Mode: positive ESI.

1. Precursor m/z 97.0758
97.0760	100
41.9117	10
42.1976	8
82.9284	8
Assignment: Composition C5H9N2+; not identified further. A better scan would help confirm this. Observed at 10.6 min. CE 50.

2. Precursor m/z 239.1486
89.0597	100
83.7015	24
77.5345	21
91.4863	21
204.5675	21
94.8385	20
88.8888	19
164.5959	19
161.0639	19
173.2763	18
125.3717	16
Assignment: Composition C10H23O6+; not identified further. Much of the strong signal is not assigned to this ion. Observed at 10.6 min. CE 50.

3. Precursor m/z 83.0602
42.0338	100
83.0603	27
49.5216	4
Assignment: Composition C4H7N2+; not identified further. A better scan would help confirm this. Estimated probability 0.97. Observed at 10.6 min. CE 50.
Fragment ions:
- 42.0338 C2H4N+
- 83.0603 C4H7N2+ (precursor)

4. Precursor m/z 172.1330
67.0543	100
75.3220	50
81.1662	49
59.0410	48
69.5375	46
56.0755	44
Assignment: Composition C9H18NO2+; not identified further. Much of the strong signal is not assigned to this ion. Observed at 10.6 min. CE 50.

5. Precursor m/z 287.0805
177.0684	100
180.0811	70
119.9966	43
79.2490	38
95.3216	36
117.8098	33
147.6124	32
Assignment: Ion formula probably C9H21O6P2+. A better scan would help confirm this. Observed at 10.6 min. CE 50.

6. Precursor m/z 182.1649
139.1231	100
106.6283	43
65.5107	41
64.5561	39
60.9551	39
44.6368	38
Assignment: Ion formula probably C10H20N3+. Much of the strong signal is not assigned to this ion. Observed at 10.6 min. CE 50.

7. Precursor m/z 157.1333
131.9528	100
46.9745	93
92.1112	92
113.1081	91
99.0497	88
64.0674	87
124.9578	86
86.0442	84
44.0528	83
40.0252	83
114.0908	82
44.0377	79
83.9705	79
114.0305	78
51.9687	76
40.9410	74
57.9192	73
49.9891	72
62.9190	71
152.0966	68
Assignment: Composition C8H17N2O+; not identified further. A better scan would help confirm this. Much of the strong signal is not assigned to this ion. Observed at 10.6 min. CE 50.

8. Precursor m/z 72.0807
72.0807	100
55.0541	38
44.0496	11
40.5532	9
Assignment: Ion C4H10N+, likely [M+H]+ of C4H9N; structure open. Estimated probability 0.88. Observed at 10.6 min. CE 50.
Ranked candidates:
- Pyrrolidine, C1CCNC1 as [M+H]+ (22%)
- 1-aminobutan-2-ol, CCC(O)CN as [M+H-H2O]+ (3%)
- something else (75%)
Fragment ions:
- 44.0496 C2H6N+
- 55.0541 C4H7+
- 72.0807 C4H10N+ (precursor)

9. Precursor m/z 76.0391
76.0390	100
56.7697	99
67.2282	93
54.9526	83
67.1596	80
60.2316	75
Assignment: Ion formula probably C2H6NO2+. A better scan would help confirm this. Much of the strong signal is not assigned to this ion. Observed at 10.6 min. CE 50.

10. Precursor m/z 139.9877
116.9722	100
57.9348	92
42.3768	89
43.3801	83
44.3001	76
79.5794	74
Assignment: Likely inorganic or metal-containing ion. Estimated probability 0.80. Observed at 10.6 min. CE 50.

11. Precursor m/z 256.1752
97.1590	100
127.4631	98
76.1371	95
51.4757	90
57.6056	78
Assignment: Composition C10H26NO6+; not identified further. This ion alone may not settle the call. Much of the strong signal is not assigned to this ion. Observed at 10.6 min. CE 50.

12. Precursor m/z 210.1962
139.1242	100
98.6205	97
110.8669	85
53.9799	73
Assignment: Composition C12H24N3+; not identified further. A better scan would help confirm this. Much of the strong signal is not assigned to this ion. Observed at 10.6 min. CE 50.

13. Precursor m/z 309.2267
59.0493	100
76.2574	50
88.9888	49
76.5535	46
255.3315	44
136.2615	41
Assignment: Ion formula probably C15H33O6+. A better scan would help confirm this. Much of the strong signal is not assigned to this ion. Observed at 10.6 min. CE 50.

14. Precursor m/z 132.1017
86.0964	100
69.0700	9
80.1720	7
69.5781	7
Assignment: Tentatively Isoleucine, CCC(C)C(N)C(=O)O or a related isomer (C6H13NO2, [M+H]+). Class: Carboxylic acids and derivatives. Estimated probability 0.53. Observed at 10.6 min. CE 50.
Ranked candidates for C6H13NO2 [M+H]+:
- Isoleucine, CCC(C)C(N)C(=O)O (26%)
- Leucine, CC(C)CC(N)C(=O)O (9%)
- Norleucine, CCCCC(N)C(=O)O (3%)
- something else (62%)
Fragment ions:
- 69.0700 C5H9+
- 86.0964 C5H12N+

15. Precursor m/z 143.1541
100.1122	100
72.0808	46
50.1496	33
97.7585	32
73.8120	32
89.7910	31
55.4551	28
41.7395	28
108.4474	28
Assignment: Composition C8H19N2+; not identified further. Much of the strong signal is not assigned to this ion. The spectrum may be mixed. Observed at 10.6 min. CE 50.

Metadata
Instrument: Thermo Orbitrap Exploris 240
Run type: blank
Dataset: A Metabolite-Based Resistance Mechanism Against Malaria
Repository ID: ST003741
